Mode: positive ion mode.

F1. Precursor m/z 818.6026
(184.073 188)(C5H15NO4P+)  (760.581 352)(C46H81O6P+•)  (818.602 1000)(C48H85NO7P+ precursor)
Result: Likely formula C48H84NO7P ([M+H]+, ion C48H85NO7P+). RT = 408 s

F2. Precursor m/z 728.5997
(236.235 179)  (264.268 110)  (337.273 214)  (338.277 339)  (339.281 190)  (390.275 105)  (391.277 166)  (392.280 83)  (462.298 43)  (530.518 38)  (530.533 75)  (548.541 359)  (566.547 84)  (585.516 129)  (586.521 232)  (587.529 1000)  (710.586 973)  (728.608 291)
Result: Likely formula C42H81NO8 ([M+H]+, ion C42H82NO8+). RT = 409 s

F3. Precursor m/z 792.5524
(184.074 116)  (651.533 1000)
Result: The ion is C45H79NO8P+. RT = 417 s

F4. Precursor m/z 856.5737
(184.073 5)  (628.535 17)  (651.532 14)  (673.516 132)  (769.561 21)  (797.507 148)(C45H75NaO8P+ (C3H9N lost))  (798.603 12)  (811.605 6)  (856.580 1000)(C48H84NNaO8P+ precursor)
Result: A weak lead: PC 40:6, C48H84NO8P, [M+Na]+. RT = 417 s

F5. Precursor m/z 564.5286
(250.252 49)(C17H32N+)  (262.254 620)(C18H32N+)  (264.271 54)  (280.265 112)(C18H34NO+)  (516.511 33)  (528.514 94)(C36H66NO+ (2 H2O lost))  (546.522 1000)(C36H68NO2+ (H2O lost))  (564.534 259)(C36H70NO3+ precursor)
Result: A weak lead: Cer 36:2;O2, C36H69NO3, [M+H]+. RT = 419 s

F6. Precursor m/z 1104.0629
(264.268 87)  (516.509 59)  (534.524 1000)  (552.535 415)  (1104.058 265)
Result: Ion formula probably C70H139N2O6+. Some main peaks are unassigned, so the spectrum may be mixed. RT = 430 s

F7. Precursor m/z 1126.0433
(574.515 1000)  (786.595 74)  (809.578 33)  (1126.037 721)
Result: Ion formula probably C70H138N2NaO6+. Another ion of the same compound would help confirm this. Some main peaks are unassigned, so the spectrum may be mixed. RT = 431 s

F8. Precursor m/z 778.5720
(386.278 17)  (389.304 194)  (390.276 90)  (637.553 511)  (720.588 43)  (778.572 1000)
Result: The ion is C45H81NO7P+. RT = 435 s

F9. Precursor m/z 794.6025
(184.073 192)(C5H15NO4P+)  (653.548 1000)
Result: A weak lead: PC O-38:5, C46H84NO7P, [M+H]+. RT = 435 s

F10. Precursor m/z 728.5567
(294.314 13)  (307.299 16)(C21H39O+)  (337.273 327)(C21H37O3+)  (339.289 158)(C21H39O3+)  (365.307 24)(C23H41O3+)  (390.279 78)  (392.293 191)  (460.283 23)(C23H43NO6P+)  (462.296 11)  (466.329 10)  (587.538 149)(C39H71O3+)  (710.540 11)  (728.559 1000)(C41H79NO7P+ precursor)
Result: A weak lead: PE O-36:3, C41H78NO7P, [M+H]+. RT = 439 s

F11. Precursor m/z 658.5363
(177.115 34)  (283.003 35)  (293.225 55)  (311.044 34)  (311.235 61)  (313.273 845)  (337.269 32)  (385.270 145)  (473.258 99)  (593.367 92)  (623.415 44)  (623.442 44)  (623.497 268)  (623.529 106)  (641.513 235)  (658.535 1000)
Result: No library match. Ranked ion formulas (unconfirmed): C39H73NNaO5+ (67% of fragment height); C36H72N3O7+ (68% of fragment height). The first would be C39H73NO5 as [M+Na]+. Under C39H73NNaO5+: main product ions: 641.513 C39H70NaO5+, 385.270 C23H38NaO3+, 313.273 C19H37O3+, 311.235 C20H32NaO+. Mass differences fit NH3 to 641.513. RT = 447 s

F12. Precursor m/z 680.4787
(439.202 62)(C26H32O4P+)  (495.264 195)(C30H40O4P+)  (551.326 281)(C34H48O4P+)  (607.388 455)(C38H56O4P+ (C4H11N lost))  (663.449 1000)(C42H64O4P+ (NH3 lost))  (680.477 143)(C42H67NO4P+ precursor)
Result: [M+NH4]+ of C42H63O4P, probably Tris(2,4-di-tert-butylphenyl)phosphate, CC(C)(C)c1ccc(OP(=O)(Oc2ccc(C(C)(C)C)cc2C(C)(C)C)Oc2ccc(C(C)(C)C)cc2C(C)(C)C)c(C(C)(C)C)c1. Class: Organic phosphoric acids and derivatives. RT = 454 s.
Candidates for C42H63O4P [M+NH4]+, with the chance of each: Tris(2,4-di-tert-butylphenyl)phosphate, CC(C)(C)c1ccc(OP(=O)(Oc2ccc(C(C)(C)C)cc2C(C)(C)C)Oc2ccc(C(C)(C)C)cc2C(C)(C)C)c(C(C)(C)C)c1 (73%); tris(3,5-ditert-butylphenyl) phosphate, CC(C)(C)c1cc(OP(=O)(Oc2cc(C(C)(C)C)cc(C(C)(C)C)c2)Oc2cc(C(C)(C)C)cc(C(C)(C)C)c2)cc(C(C)(C)C)c1 (4%); none of these (23%)

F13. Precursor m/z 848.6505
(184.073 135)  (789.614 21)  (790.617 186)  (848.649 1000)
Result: Ion formula probably C50H91NO7P+. Another ion of the same compound would help confirm this. RT = 458 s

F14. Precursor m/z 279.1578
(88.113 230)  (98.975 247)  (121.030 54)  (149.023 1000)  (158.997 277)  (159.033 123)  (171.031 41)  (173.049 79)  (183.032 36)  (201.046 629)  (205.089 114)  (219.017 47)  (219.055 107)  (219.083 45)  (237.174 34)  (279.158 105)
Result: Probably not a sample metabolite as such: calcium adduct ion, CaC10H27N2O4+. RT = 467 s

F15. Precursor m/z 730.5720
(294.312 21)  (307.298 20)(C21H39O+)  (311.258 19)(C19H35O3+)  (339.289 462)(C21H39O3+)  (367.316 16)  (392.291 245)(C20H43NO4P+)  (462.295 35)(C23H45NO6P+)  (589.556 130)(C39H73O3+)  (712.567 23)(C41H79NO6P+ (H2O lost))  (730.574 1000)(C41H81NO7P+ precursor)
Result: A weak lead: PE O-36:2, C41H80NO7P, [M+H]+. RT = 468 s

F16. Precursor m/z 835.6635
(652.598 111)  (776.591 197)(C44H84NNaO6P+ (C3H9N lost))  (835.662 1000)(C47H93N2NaO6P+ precursor)
Result: Likely formula C47H93N2O6P ([M+Na]+, ion C47H93N2NaO6P+). RT = 476 s

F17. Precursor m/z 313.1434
(84.079 40)  (91.056 805)  (119.083 44)  (149.023 1000)(C8H5O3+)  (205.085 288)(C12H13O3+)  (295.172 32)  (313.145 322)(C19H21O4+ precursor)
Result: [M+H]+ of C19H20O4; a weak lead is Benzyl butyl phthalate, CCCCOC(=O)c1ccccc1C(=O)OCc1ccccc1 or something close to it. The call may need more than this one scan. RT = 487 s.
Candidates for C19H20O4 [M+H]+, with the chance of each: Benzyl butyl phthalate, CCCCOC(=O)c1ccccc1C(=O)OCc1ccccc1 (56%); none of these (44%)

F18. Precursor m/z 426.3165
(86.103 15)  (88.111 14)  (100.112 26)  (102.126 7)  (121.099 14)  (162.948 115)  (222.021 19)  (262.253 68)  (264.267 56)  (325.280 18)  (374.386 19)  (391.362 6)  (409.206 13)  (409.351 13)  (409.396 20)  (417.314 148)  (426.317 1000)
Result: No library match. No confident formula. By mass alone: 100.112 C6H14N+, 88.111 C5H14N+. RT = 488 s

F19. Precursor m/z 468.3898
(89.061 85)  (133.086 153)  (177.113 61)  (195.126 26)  (283.175 813)(C12H27O7+)  (451.362 218)(C24H51O7+ (NH3 lost))  (468.387 1000)(C24H54NO7+ precursor)
Result: [M+NH4]+ of C24H50O7; a weak lead is Hexaethylene glycol monododecyl ether, CCCCCCCCCCCCOCCOCCOCCOCCOCCOCCO or something close to it. Class: Organooxygen compounds. RT = 490 s.
Candidates for C24H50O7 [M+NH4]+, with the chance of each: Hexaethylene glycol monododecyl ether, CCCCCCCCCCCCOCCOCCOCCOCCOCCOCCO (27%); CCCCCCCCCCC(C)OCCOCCOCCOCCOCCOCCO (in silico) (4%); CCCCCCCC(CCCC)OCCOCCOCCOCCOCCOCCO (3%); none of these (66%)

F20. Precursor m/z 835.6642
(652.598 115)  (776.590 199)(C44H84NNaO6P+ (C3H9N lost))  (835.662 1000)(C47H93N2NaO6P+ precursor)
Result: Likely formula C47H93N2O6P ([M+Na]+, ion C47H93N2NaO6P+). RT = 491 s

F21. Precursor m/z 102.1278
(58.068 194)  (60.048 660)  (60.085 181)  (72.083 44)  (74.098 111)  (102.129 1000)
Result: Ion formula probably C6H16N+. Possibly formed in the source. Some main peaks are unassigned, so the spectrum may be mixed. RT = 492 s

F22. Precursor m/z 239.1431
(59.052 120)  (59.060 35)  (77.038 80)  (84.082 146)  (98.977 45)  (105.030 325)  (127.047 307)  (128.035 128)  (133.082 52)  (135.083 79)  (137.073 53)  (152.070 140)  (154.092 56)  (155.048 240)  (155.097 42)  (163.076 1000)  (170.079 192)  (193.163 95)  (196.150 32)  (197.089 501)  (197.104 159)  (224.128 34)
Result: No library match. No confident formula. RT = 493 s

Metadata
Organism: Homo sapiens
Method: positive mode
Clinical group: Sudden Infant Death Syndrome
Material: postmortem serum
Data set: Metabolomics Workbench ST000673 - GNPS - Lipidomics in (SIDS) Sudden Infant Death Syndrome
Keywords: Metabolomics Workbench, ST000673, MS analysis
